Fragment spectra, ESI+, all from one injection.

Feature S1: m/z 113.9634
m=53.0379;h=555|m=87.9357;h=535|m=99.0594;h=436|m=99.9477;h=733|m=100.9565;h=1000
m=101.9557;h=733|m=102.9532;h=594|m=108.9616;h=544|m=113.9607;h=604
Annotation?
Reads as inorganic or metal-containing ion. A better scan would help confirm this. Retention 986 s.

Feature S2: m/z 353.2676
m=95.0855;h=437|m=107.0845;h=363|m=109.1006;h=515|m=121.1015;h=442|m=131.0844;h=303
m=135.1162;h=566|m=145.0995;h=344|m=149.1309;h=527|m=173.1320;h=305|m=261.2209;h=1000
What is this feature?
Tentatively the lipid MG 18:3 (C21H36O4, [M+H]+). Retention 611 s.
Peaks: 261.2209 C18H29O+ loss of C3H8O3; 173.1320 C13H17+; 149.1309 C11H17+; 145.0995 C11H13+; 135.1162 C10H15+; 131.0844 C10H11+; 121.1015 C9H13+; 109.1006 C8H13+; 107.0845 C8H11+; 95.0855 C7H11+

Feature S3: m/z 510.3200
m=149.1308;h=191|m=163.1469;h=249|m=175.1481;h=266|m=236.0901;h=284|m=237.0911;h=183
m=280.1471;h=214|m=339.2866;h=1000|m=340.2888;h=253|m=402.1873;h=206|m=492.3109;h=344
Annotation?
Precursor loses H2O to 492.3109. Ranked ion formulas (unconfirmed): C24H49NO8P+ (score 0.78, explains 87%). If right, neutral C24H48NO8P, [M+H]+. Assuming C24H49NO8P+: main product ions: 492.3109 C24H47NO7P+, 339.2866 C21H39O3+, 237.0911 C16H13O2+, 236.0901 C12H14NO4+, 175.1481 C13H19+, 163.1469 C12H19+, 149.1308 C11H17+. Retention 583 s.

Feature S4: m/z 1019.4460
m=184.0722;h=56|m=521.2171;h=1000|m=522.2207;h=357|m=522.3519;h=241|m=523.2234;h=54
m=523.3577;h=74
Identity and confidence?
Composition C62H62F2N4NaO6+; not identified further. Another ion of the same compound would help confirm this. Some main peaks are unassigned, so the spectrum may be mixed. Retention 562 s.

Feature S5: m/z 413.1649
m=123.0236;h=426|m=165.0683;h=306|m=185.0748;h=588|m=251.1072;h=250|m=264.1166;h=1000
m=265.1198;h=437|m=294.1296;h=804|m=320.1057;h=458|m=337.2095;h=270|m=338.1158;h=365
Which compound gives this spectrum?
Ranked ion formulas (unconfirmed): C21H25N4O3S+ (score 0.10, explains 92%). Retention 581 s.

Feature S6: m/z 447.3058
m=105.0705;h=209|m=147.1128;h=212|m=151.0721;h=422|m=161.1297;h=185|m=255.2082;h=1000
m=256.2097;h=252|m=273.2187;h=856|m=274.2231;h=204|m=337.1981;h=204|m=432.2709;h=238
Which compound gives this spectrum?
Ion formula probably C27H43O5+. A better scan would help confirm this. Some main peaks are unassigned, so the spectrum may be mixed. Retention 578 s.

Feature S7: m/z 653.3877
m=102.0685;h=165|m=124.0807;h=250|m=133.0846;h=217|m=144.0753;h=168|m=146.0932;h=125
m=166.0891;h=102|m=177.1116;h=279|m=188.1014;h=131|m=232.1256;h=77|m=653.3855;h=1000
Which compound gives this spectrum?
Likely formula C33H58O11 ([M+Na]+, ion C33H58NaO11+). Another ion of the same compound would help confirm this. Retention 607 s.
Peaks: 653.3855 C33H58NaO11+ (precursor); 177.1116 C8H17O4+; 133.0846 C6H13O3+

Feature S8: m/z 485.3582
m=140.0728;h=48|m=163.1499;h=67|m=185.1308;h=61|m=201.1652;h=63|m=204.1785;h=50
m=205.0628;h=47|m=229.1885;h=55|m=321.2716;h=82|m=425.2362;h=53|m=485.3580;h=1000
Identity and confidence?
Ion formula probably C31H49O4+. A better scan would help confirm this. Retention 626 s.

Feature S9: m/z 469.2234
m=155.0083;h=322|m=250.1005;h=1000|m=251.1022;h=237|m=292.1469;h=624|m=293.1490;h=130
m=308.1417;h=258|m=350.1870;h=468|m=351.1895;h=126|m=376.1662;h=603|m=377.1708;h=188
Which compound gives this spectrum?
Likely formula C30H29FN2O2 ([M+H]+, ion C30H30FN2O2+). A better scan would help confirm this. Retention 589 s.
Structure candidates for C30H29FN2O2 [M+H]+, most likely first: CC(C)c1c(C(=O)Nc2ccccc2)c(-c2ccccc2)c(-c2ccc(F)cc2)n1CCCC=O (in silico) 0.12; something else 0.88
Peaks: 292.1469 C20H19FN+; 250.1005 C17H13FN+

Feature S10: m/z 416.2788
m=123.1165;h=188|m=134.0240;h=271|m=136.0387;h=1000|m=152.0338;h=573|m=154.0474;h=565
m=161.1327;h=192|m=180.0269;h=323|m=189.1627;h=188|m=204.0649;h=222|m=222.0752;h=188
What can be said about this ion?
Likely formula C25H37NO4 ([M+H]+, ion C25H38NO4+). Class: Benzene and substituted derivatives. Retention 584 s.
Peaks: 222.0752 C11H12NO4+; 204.0649 C11H10NO3+; 189.1627 C14H21+; 180.0269 C8H6NO4+; 161.1327 C12H17+; 154.0474 C7H8NO3+; 152.0338 C7H6NO3+; 136.0387 C7H6NO2+; 134.0240 C7H4NO2+; 123.1165 C9H15+

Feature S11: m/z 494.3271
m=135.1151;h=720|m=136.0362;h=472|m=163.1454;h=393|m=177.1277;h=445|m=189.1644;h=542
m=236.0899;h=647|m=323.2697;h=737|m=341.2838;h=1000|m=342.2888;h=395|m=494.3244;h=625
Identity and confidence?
Ion formula probably C28H48NO4S+. Class: Steroids and steroid derivatives. Retention 605 s.
Peaks: 494.3244 C28H48NO4S+ (precursor); 323.2697 C24H35+; 236.0899 C12H14NO4+; 177.1277 C12H17O+; 135.1151 C10H15+

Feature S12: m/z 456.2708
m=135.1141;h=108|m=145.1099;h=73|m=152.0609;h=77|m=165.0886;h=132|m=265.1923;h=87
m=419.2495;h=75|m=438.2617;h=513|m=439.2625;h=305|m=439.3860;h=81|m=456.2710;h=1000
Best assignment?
Ion formula probably C25H39NNaO5+. Another ion of the same compound would help confirm this. Retention 638 s.
Peaks: 456.2710 C25H39NNaO5+ (precursor); 438.2617 C25H37NNaO4+ loss of H2O

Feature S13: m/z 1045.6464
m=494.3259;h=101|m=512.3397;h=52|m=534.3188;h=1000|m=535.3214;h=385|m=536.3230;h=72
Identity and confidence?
Composition C62H90N2NaO10+; not identified further. Another ion of the same compound would help confirm this. Some main peaks are unassigned, so the spectrum may be mixed. Retention 607 s.

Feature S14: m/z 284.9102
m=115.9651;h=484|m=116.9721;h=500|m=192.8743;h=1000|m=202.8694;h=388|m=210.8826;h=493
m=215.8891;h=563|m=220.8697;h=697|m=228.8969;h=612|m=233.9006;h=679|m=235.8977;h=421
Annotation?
Reads as inorganic or metal-containing ion. Retention 891 s.

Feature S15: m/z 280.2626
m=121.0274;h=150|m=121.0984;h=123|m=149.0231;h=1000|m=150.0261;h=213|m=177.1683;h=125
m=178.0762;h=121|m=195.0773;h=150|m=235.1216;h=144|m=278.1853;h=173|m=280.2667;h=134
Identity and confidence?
Ion formula probably C18H34NO+. A better scan would help confirm this. Some main peaks are unassigned, so the spectrum may be mixed. Retention 679 s.

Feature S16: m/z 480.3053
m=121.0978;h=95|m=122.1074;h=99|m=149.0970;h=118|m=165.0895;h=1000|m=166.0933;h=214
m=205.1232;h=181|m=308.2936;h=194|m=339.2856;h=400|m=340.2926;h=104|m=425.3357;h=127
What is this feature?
Ion formula probably C23H47NO7P+. A better scan would help confirm this. Retention 560 s.
Peaks: 339.2856 C21H39O3+; 308.2936 C20H38NO+; 205.1232 C13H17O2+; 165.0895 C10H13O2+; 149.0970 C10H13O+

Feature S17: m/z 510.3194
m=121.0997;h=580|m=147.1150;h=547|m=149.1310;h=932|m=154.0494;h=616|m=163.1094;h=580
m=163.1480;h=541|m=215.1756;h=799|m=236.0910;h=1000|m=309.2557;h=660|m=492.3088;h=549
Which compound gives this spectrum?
Ion formula probably C31H44NO5+. A better scan would help confirm this. Retention 636 s.
Structure candidates for C31H45NO6 [M+H-H2O]+, most likely first: CC(CCC(=O)Nc1ccc(O)c(C(=O)O)c1)C1CCC2C3CCC4CC(O)CCC4(C)C3CC(O)C12C (in silico) 0.12; something else 0.88
Peaks: 492.3088 C31H42NO4+ loss of H2O; 309.2557 C23H33+; 236.0910 C12H14NO4+; 163.1480 C12H19+; 163.1094 C11H15O+; 154.0494 C7H8NO3+; 149.1310 C11H17+; 147.1150 C11H15+; 121.0997 C9H13+

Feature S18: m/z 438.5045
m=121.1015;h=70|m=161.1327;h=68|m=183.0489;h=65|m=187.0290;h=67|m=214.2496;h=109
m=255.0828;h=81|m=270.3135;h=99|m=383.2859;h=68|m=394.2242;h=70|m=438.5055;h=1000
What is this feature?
Ion formula probably C30H64N+. A better scan would help confirm this. Retention 801 s.

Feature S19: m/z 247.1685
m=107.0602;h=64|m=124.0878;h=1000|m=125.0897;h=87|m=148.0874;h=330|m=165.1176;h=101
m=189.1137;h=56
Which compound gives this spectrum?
Ion formula probably C12H19N6+. A better scan would help confirm this. Retention 973 s.
Peaks: 189.1137 C10H13N4+ loss of C2H6N2; 148.0874 C8H10N3+ loss of C4H9N3; 124.0878 C6H10N3+; 107.0602 C6H7N2+

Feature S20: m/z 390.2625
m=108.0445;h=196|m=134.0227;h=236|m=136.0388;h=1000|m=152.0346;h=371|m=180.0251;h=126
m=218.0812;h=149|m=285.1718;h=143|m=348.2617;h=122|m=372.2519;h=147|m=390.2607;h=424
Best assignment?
Ion formula probably C23H36NO4+. Retention 680 s.
Peaks: 390.2607 C23H36NO4+ (precursor); 372.2519 C23H34NO3+ loss of H2O; 218.0812 C12H12NO3+; 152.0346 C7H6NO3+; 136.0388 C7H6NO2+; 134.0227 C7H4NO2+; 108.0445 C6H6NO+

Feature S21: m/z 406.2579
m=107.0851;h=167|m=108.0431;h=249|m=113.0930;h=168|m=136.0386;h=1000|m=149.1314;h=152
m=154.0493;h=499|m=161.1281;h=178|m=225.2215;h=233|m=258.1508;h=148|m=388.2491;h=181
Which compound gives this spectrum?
Ion formula probably C23H36NO5+. Retention 574 s.
Structure candidates for C23H35NO5 [M+H]+, most likely first: CCCCCCCCCCCCCC(=O)CC(=O)OCc1cccc([N+](=O)[O-])c1 (in silico) 0.12; ircinialactam C, CC(=CCCC1=CCN(CC(=O)O)C1=O)CCC=C(C)CCCC(C)CC(=O)O 0.03; something else 0.85
Peaks: 388.2491 C23H34NO4+ loss of H2O; 225.2215 C15H29O+; 154.0493 C7H8NO3+; 149.1314 C11H17+; 136.0386 C7H6NO2+; 108.0431 C6H6NO+; 107.0851 C8H11+

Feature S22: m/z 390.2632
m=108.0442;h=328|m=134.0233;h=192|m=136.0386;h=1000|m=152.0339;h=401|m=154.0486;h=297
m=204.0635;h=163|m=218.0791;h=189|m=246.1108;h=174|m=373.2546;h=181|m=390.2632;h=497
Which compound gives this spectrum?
Ion formula probably C23H36NO4+. Retention 555 s.
Peaks: 390.2632 C23H36NO4+ (precursor); 246.1108 C14H16NO3+; 218.0791 C12H12NO3+; 204.0635 C11H10NO3+; 154.0486 C7H8NO3+; 152.0339 C7H6NO3+; 136.0386 C7H6NO2+; 134.0233 C7H4NO2+; 108.0442 C6H6NO+

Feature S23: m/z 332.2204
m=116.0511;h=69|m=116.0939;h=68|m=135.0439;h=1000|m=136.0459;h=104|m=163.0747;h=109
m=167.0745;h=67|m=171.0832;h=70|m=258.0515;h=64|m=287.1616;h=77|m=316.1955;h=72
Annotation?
Ion formula probably C20H30NO3+. Retention 557 s.
Peaks: 287.1616 C18H23O3+ loss of C2H7N; 163.0747 C10H11O2+; 135.0439 C8H7O2+

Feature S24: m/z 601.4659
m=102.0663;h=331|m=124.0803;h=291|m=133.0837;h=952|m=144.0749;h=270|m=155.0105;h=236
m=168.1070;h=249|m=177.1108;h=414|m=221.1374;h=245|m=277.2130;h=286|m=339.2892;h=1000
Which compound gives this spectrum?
Ion formula probably C34H65O8+. Retention 551 s.
Peaks: 339.2892 C21H39O3+; 277.2130 C18H29O2+

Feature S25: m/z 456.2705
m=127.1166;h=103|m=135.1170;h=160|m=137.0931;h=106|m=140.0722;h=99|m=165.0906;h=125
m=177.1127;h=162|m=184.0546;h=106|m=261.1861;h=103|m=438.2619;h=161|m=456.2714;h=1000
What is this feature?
Composition C25H39NNaO5+; not identified further. Another ion of the same compound would help confirm this. Retention 584 s.

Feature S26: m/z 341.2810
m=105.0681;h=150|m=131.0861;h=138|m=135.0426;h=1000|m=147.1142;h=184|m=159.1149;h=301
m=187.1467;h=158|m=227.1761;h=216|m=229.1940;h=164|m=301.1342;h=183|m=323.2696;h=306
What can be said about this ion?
Composition C24H37O+; not identified further. Class: Steroids and steroid derivatives. Retention 597 s.
Structure candidates for C24H40O3 [M+H-2H2O]+, most likely first: CC(CCCO)C1CCC2C3CCC4CC(O)CCC4(C)C3CC(=O)C12C 0.05; CC(CCC=O)C1CCC2C3C(O)CC4CCCCC4(C)C3CC(O)C12C 0.05; something else 0.90
Peaks: 323.2696 C24H35+ loss of H2O; 229.1940 C17H25+; 227.1761 C17H23+; 187.1467 C14H19+; 159.1149 C12H15+; 131.0861 C10H11+; 105.0681 C8H9+

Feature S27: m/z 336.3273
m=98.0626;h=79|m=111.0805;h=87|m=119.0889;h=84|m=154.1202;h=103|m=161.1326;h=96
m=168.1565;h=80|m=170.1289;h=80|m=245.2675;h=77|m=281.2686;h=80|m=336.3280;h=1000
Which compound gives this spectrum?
Ion formula probably C22H42NO+. A better scan would help confirm this. Retention 791 s.

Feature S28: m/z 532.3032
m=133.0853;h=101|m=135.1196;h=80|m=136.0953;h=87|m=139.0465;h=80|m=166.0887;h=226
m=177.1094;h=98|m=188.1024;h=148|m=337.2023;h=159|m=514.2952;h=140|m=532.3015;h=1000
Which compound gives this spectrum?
Ion formula probably C31H43NNaO5+. Another ion of the same compound would help confirm this. Retention 649 s.
Peaks: 532.3015 C31H43NNaO5+ (precursor); 514.2952 C31H41NNaO4+ loss of H2O; 188.1024 C10H15NNaO+; 136.0953 C5H14NO3+

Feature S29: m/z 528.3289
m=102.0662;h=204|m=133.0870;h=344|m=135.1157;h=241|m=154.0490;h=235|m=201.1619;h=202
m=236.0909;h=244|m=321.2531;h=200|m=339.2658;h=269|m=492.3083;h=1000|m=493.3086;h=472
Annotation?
Ion formula probably C28H50NO6S+. A better scan would help confirm this. Retention 554 s.
Peaks: 492.3083 C28H46NO4S+ loss of 2 H2O; 236.0909 C12H14NO4+; 201.1619 C15H21+; 154.0490 C7H8NO3+; 135.1157 C10H15+

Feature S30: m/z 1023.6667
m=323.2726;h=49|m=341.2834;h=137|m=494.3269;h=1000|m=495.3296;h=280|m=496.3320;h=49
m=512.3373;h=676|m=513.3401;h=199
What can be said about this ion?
Ion formula probably C62H91N2O10+. Class: Steroids and steroid derivatives. Retention 603 s.
Peaks: 341.2834 C24H37O+; 323.2726 C24H35+

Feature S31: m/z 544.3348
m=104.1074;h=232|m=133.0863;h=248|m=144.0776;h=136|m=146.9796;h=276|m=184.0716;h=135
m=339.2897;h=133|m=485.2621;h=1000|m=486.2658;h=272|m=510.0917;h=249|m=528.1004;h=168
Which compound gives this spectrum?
Ion formula probably C26H52NNaO7P+. Class: Glycerophospholipids. Retention 565 s.
Peaks: 485.2621 C23H43NaO7P+ loss of C3H9N; 339.2897 C21H39O3+; 146.9796 C2H5NaO4P+; 104.1074 C5H14NO+

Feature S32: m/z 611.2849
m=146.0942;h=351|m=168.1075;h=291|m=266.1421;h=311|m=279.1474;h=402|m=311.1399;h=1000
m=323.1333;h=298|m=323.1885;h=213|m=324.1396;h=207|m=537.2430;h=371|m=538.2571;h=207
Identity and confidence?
Ion formula probably C33H40N4NaO6+. A better scan would help confirm this. Retention 796 s.
Peaks: 538.2571 C32H37NNaO5+ loss of CH3N3O; 323.1885 C12H27N4O6+

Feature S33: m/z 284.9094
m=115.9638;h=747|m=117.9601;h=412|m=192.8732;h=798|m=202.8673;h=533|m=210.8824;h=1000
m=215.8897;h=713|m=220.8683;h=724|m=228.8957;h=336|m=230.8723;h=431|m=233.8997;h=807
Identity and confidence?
Reads as inorganic or metal-containing ion. Retention 958 s.

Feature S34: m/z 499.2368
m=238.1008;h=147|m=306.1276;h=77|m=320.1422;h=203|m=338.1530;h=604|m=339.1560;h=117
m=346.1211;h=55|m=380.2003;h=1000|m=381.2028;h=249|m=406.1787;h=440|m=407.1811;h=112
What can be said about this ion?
[M+H]+ of C31H31FN2O3, probably CC(C)c1c(C(=O)Nc2ccccc2)c(-c2ccccc2)c(-c2ccc(F)cc2)n1CCCCC(=O)O. Class: Pyrroles. Retention 561 s.
Structure candidates for C31H31FN2O3 [M+H]+, most likely first: CC(C)c1c(C(=O)Nc2ccccc2)c(-c2ccccc2)c(-c2ccc(F)cc2)n1CCCCC(=O)O 0.74; something else 0.26
Peaks: 346.1211 C22H17FNO2+; 238.1008 C16H13FN+

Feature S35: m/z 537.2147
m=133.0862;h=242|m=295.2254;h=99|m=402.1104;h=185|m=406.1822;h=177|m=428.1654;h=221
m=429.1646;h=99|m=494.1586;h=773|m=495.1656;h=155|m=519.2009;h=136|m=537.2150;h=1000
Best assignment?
Likely formula C31H31FN2O4 ([M+Na]+, ion C31H31FN2NaO4+). Another ion of the same compound would help confirm this. Retention 547 s.
Peaks: 537.2150 C31H31FN2NaO4+ (precursor); 519.2009 C31H29FN2NaO3+ loss of H2O; 495.1656 C28H25FN2NaO4+ loss of C3H6; 429.1646 C29H23FNaO+

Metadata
Organisms in the study include: Homo sapiens, Rattus norvegicus
Mass spectrometer: maXis
Preparation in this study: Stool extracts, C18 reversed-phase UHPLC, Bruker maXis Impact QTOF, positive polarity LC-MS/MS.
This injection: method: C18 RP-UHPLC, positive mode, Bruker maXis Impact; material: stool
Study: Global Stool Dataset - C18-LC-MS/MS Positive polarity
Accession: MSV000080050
